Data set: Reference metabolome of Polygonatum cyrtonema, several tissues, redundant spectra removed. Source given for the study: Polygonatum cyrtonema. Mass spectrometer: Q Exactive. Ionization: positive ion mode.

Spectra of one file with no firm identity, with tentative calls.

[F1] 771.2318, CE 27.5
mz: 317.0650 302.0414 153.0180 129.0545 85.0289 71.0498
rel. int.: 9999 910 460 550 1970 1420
[M+H]+ of C34H42O20; a weak lead is COc1cc(-c2oc3cc(OC4OC(COC5OC(C)C(O)C(O)C5O)C(O)C(O)C4O)cc(O)c3c(=O)c2OC2OC(C)C(O)C(O)C2O)ccc1O or something close to it.
Fragment ions: 71.0498 = C4H7O+; 85.0289 = C4H5O2+; 129.0545 = C6H9O3+; 153.0180 = C7H5O4+; 317.0650 = C16H13O7+

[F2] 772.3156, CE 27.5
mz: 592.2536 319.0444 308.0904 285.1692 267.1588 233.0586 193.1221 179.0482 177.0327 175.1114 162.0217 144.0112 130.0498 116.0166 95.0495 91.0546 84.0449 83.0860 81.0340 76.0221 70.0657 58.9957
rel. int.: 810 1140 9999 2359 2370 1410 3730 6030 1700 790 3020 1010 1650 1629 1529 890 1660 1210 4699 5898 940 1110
Low-mass fragments fit 130.0498 C5H8NO3+, 95.0495 C6H7O+, 91.0546 C7H7+, 84.0449 C4H6NO+, 83.0860 C6H11+, 81.0340 C5H5O+, 70.0657 C4H8N+. Often a marker: 84.0449 (glutamate or glutamine fragment); isomers are possible. No confident formula. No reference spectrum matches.

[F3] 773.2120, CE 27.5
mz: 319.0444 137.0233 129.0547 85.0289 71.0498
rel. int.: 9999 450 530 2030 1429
[M+H]+ of C33H40O21; a weak lead is Myricetin 3-(2G-rhamnosylrutinoside), CC1OC(OCC2OC(Oc3c(-c4cc(O)c(O)c(O)c4)oc4cc(O)cc(O)c4c3=O)C(OC3OC(C)C(O)C(O)C3O)C(O)C2O)C(O)C(O)C1O or something close to it.
Fragment ions: 71.0498 = C4H7O+; 85.0289 = C4H5O2+; 129.0547 = C6H9O3+; 137.0233 = C7H5O3+; 319.0444 = C15H11O8+

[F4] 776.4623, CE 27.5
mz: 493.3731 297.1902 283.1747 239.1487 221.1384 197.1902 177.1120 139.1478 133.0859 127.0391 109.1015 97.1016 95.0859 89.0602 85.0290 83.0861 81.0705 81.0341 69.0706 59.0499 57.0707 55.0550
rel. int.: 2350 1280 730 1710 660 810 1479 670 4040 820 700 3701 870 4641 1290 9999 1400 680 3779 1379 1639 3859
Low-mass fragments fit 139.1478 C10H19+, 133.0859 C6H13O3+, 127.0391 C6H7O3+, 109.1015 C8H13+, 97.1016 C7H13+, 95.0859 C7H11+, 89.0602 C4H9O2+, 85.0290 C4H5O2+, 83.0861 C6H11+, 81.0705 C6H9+, 81.0341 C5H5O+. Often a marker: 133.0859 (polyethylene glycol unit), 89.0602 (polyethylene glycol unit); isomers are possible. No confident formula. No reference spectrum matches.

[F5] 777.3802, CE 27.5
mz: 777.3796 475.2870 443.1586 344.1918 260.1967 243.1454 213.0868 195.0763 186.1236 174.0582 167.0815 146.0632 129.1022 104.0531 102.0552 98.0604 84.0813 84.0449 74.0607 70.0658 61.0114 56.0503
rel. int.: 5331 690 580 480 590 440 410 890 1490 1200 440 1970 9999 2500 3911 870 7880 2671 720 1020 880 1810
Low-mass fragments fit 129.1022 C6H13N2O+, 102.0552 C4H8NO2+, 98.0604 C5H8NO+, 84.0813 C5H10N+, 84.0449 C4H6NO+, 74.0607 C3H8NO+. Often a marker: 84.0813 (lysine or pipecolate immonium), 84.0449 (glutamate or glutamine fragment); isomers are possible. No confident formula. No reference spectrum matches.

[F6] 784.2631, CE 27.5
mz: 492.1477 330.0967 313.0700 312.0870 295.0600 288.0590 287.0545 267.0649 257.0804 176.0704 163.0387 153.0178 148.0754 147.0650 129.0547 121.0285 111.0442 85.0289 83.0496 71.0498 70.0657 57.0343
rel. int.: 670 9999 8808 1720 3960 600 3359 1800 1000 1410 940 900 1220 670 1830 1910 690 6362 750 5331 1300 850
Low-mass fragments fit 129.0547 C6H9O3+, 111.0442 C6H7O2+, 85.0289 C4H5O2+, 83.0496 C5H7O+, 70.0657 C4H8N+. No confident formula. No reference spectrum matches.

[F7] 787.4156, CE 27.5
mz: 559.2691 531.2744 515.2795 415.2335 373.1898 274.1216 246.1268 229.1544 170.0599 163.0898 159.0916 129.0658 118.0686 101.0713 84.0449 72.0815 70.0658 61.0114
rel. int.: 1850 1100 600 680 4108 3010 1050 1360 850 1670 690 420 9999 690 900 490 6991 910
Low-mass fragments fit 159.0916 C10H11N2+, 101.0713 C4H9N2O+, 84.0449 C4H6NO+. No confident formula. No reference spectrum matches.

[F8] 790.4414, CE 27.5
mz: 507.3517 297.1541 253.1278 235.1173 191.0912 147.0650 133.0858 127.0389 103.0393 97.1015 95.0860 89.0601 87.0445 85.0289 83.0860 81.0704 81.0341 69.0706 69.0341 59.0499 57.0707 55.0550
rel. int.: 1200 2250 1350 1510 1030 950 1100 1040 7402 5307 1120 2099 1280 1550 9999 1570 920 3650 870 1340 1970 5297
Low-mass fragments fit 133.0858 C6H13O3+, 127.0389 C6H7O3+, 103.0393 C4H7O3+, 97.1015 C7H13+, 95.0860 C7H11+, 89.0601 C4H9O2+, 87.0445 C4H7O2+, 85.0289 C4H5O2+, 83.0860 C6H11+, 81.0704 C6H9+, 81.0341 C5H5O+, 69.0341 C4H5O+. Often a marker: 89.0601 (polyethylene glycol unit); isomers are possible. No confident formula. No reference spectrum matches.

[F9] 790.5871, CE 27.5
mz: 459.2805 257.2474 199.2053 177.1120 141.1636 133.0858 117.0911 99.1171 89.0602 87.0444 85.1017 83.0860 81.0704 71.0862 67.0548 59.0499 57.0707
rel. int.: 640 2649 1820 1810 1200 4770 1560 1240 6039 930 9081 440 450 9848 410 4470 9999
Ion C39H84NO14+, likely [M+NH4]+ of C39H80O14; structure open.
Fragment ions: 57.0707 = C4H9+; 59.0499 = C3H7O+; 67.0548 = C5H7+; 71.0862 = C5H11+; 81.0704 = C6H9+; 83.0860 = C6H11+; 85.1017 = C6H13+; 87.0444 = C4H7O2+; 89.0602 = C4H9O2+; 99.1171 = C7H15+; 117.0911 = C6H13O2+; 133.0858 = C6H13O3+; 141.1636 = C10H21+; 177.1120 = C8H17O4+; 199.2053 = C13H27O+; 257.2474 = C16H33O2+; 459.2805 = C20H43O11+
Candidates for C39H80O14 [M+NH4]+, with the chance of each: CCCCCCCCCCOCC(C)OCC(C)OCC(C)OCCOCCOCCOCCOCCOCCOCCOCCOCCOCCO (in silico): 15%; CCCCCCCCCCCCCOCCOCCOCCOCCOCCOCCOCCOCCOCCOCCOCCOCCOCCO: 3%; something else: 82%

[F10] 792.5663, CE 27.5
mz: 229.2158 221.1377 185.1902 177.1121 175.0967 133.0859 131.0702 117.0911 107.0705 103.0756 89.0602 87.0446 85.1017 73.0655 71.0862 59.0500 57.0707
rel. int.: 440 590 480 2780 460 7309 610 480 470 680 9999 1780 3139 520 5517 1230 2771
[M+NH4]+ of C38H78O15; a weak lead is CCCCCCCCCCOCCOCCOCCOCCOCCOCCOCCOCCOCCOCCOCCOCCOCCOCCO or something close to it.
Fragment ions: 57.0707 = C4H9+; 59.0500 = C3H7O+; 71.0862 = C5H11+; 73.0655 = C4H9O+; 85.1017 = C6H13+; 87.0446 = C4H7O2+; 89.0602 = C4H9O2+; 103.0756 = C5H11O2+; 107.0705 = C4H11O3+; 117.0911 = C6H13O2+; 131.0702 = C6H11O3+; 133.0859 = C6H13O3+; 175.0967 = C8H15O4+; 177.1121 = C8H17O4+; 185.1902 = C12H25O+; 221.1377 = C10H21O5+; 229.2158 = C14H29O2+
Candidates for C38H78O15 [M+NH4]+, with the chance of each: CCCCCCCCCCOCCOCCOCCOCCOCCOCCOCCOCCOCCOCCOCCOCCOCCOCCO: 70%; something else: 30%

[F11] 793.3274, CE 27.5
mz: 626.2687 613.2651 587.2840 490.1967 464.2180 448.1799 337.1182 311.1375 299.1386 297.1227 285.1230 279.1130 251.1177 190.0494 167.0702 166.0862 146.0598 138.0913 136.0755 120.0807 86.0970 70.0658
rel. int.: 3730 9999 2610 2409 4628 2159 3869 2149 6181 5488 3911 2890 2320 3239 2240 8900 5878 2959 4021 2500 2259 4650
[M+H]+ of C40H48N4O13; a weak lead is Bn-NCC-2, C=CC1=C(C)C(Cc2[nH]c(C3c4[nH]c(Cc5[nH]c(C=O)c(C)c5CCOC5OC(CO)C(O)C(O)C5O)c(C)c4C(=O)C3C(=O)O)c(CCC(=O)O)c2C)NC1=O or something close to it.
Fragment ions: 70.0658 = C4H8N+; 86.0970 = C5H12N+; 120.0807 = C8H10N+; 136.0755 = C8H10NO+; 138.0913 = C8H12NO+; 146.0598 = C9H8NO+; 166.0862 = C9H12NO2+; 167.0702 = C9H11O3+; 190.0494 = C10H8NO3+; 251.1177 = C16H15N2O+; 279.1130 = C17H15N2O2+; 285.1230 = C16H17N2O3+; 297.1227 = C17H17N2O3+; 299.1386 = C17H19N2O3+; 311.1375 = C15H21NO6+•; 337.1182 = C19H17N2O4+; 464.2180 = C26H30N3O5+; 490.1967 = C27H28N3O6+; 626.2687 = C29H42N2O13+•
Candidates for C40H48N4O13 [M+H]+, with the chance of each: Bn-NCC-2, C=CC1=C(C)C(Cc2[nH]c(C3c4[nH]c(Cc5[nH]c(C=O)c(C)c5CCOC5OC(CO)C(O)C(O)C5O)c(C)c4C(=O)C3C(=O)O)c(CCC(=O)O)c2C)NC1=O: 22%; something else: 78%

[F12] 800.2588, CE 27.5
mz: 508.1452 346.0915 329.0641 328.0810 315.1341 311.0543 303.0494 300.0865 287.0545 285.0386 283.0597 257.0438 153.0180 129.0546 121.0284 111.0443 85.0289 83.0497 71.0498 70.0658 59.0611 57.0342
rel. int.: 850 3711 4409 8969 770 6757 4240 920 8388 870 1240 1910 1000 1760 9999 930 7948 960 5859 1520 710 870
Ion formula probably C35H46NO20+.
Fragment ions: 57.0342 = C3H5O+; 71.0498 = C4H7O+; 83.0497 = C5H7O+; 85.0289 = C4H5O2+; 111.0443 = C6H7O2+; 121.0284 = C7H5O2+; 129.0546 = C6H9O3+; 153.0180 = C7H5O4+; 257.0438 = C14H9O5+; 283.0597 = C16H11O5+; 287.0545 = C15H11O6+; 300.0865 = C16H14NO5+; 303.0494 = C15H11O7+; 311.0543 = C17H11O6+; 328.0810 = C17H14NO6+; 346.0915 = C17H16NO7+; 508.1452 = C23H26NO12+

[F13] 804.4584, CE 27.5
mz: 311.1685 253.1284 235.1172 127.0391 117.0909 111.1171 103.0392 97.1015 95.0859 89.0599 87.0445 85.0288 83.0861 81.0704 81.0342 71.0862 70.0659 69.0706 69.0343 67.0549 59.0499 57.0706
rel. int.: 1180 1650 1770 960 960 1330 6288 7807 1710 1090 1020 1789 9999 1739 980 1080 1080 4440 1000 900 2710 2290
Low-mass fragments fit 127.0391 C6H7O3+, 117.0909 C6H13O2+, 111.1171 C8H15+, 103.0392 C4H7O3+, 97.1015 C7H13+, 95.0859 C7H11+, 89.0599 C4H9O2+, 87.0445 C4H7O2+, 85.0288 C4H5O2+, 83.0861 C6H11+, 81.0704 C6H9+, 81.0342 C5H5O+. No confident formula. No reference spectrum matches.

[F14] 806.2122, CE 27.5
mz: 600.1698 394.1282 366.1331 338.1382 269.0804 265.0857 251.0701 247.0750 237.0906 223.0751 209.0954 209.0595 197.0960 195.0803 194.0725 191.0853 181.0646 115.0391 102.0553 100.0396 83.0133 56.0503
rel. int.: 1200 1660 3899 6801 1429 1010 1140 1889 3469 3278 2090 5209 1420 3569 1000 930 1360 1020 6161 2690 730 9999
Ion formula probably C36H40NO20+.
Fragment ions: 56.0503 = C3H6N+; 83.0133 = C4H3O2+; 100.0396 = C4H6NO2+; 102.0553 = C4H8NO2+; 115.0391 = C5H7O3+; 181.0646 = C13H9O+; 191.0853 = C15H11+; 194.0725 = C14H10O+•; 195.0803 = C14H11O+; 197.0960 = C14H13O+; 209.0595 = C14H9O2+; 209.0954 = C15H13O+; 223.0751 = C15H11O2+; 237.0906 = C16H13O2+; 247.0750 = C17H11O2+; 251.0701 = C16H11O3+; 265.0857 = C17H13O3+; 269.0804 = C16H13O4+; 338.1382 = C20H20NO4+; 366.1331 = C21H20NO5+; 394.1282 = C22H20NO6+

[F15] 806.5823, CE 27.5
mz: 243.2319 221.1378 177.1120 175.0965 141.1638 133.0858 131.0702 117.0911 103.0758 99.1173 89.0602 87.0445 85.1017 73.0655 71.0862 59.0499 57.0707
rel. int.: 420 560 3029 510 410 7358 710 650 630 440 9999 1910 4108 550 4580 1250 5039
[M+NH4]+ of C39H80O15; a weak lead is CCCCCCCCCCCOCCOCCOCCOCCOCCOCCOCCOCCOCCOCCOCCOCCOCCOCCO or something close to it. Likely class: Organooxygen compounds.
Fragment ions: 57.0707 = C4H9+; 59.0499 = C3H7O+; 71.0862 = C5H11+; 73.0655 = C4H9O+; 85.1017 = C6H13+; 87.0445 = C4H7O2+; 89.0602 = C4H9O2+; 99.1173 = C7H15+; 103.0758 = C5H11O2+; 117.0911 = C6H13O2+; 131.0702 = C6H11O3+; 133.0858 = C6H13O3+; 141.1638 = C10H21+; 175.0965 = C8H15O4+; 177.1120 = C8H17O4+; 221.1378 = C10H21O5+; 243.2319 = C15H31O2+
Candidates for C39H80O15 [M+NH4]+, with the chance of each: CCCCCCCCCCCOCCOCCOCCOCCOCCOCCOCCOCCOCCOCCOCCOCCOCCOCCO: 38%; something else: 62%
